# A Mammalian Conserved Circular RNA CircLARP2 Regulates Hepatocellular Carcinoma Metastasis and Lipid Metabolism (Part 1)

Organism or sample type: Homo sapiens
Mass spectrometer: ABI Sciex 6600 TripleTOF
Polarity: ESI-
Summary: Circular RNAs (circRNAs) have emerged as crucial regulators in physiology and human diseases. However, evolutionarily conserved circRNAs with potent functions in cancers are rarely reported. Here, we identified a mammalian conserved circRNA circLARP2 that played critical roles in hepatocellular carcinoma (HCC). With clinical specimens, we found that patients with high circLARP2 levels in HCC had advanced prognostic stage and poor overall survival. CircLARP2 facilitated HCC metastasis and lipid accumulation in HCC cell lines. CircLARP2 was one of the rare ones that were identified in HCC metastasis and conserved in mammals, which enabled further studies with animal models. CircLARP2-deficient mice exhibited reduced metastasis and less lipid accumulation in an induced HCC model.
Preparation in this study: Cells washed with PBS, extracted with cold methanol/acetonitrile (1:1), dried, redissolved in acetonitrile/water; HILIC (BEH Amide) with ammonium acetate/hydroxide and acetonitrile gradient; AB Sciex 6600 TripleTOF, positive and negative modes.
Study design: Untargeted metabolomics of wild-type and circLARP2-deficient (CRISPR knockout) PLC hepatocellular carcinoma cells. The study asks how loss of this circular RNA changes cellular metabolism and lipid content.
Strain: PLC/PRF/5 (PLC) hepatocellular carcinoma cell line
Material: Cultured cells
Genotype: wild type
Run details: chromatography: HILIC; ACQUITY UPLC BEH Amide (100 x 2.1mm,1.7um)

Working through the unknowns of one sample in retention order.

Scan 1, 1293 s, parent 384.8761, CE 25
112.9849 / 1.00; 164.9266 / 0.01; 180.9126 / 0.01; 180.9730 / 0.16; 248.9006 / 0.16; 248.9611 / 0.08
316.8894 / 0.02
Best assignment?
Likely inorganic or metal-containing ion. Confidence 0.80. The spectrum may be mixed.

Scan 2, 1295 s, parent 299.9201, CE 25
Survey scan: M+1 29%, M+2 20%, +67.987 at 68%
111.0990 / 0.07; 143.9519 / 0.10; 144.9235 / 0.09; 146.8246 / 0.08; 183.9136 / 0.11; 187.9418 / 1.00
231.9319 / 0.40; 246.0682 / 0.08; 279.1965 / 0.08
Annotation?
Likely inorganic or metal-containing ion. Confidence 0.80.

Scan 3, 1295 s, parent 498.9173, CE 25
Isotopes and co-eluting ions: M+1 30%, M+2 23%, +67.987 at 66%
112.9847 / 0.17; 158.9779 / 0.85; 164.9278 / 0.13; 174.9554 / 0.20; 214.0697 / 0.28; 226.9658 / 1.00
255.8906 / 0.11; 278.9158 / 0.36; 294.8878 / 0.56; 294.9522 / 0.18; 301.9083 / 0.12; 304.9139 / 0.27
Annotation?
Likely inorganic or metal-containing ion. Confidence 0.80.
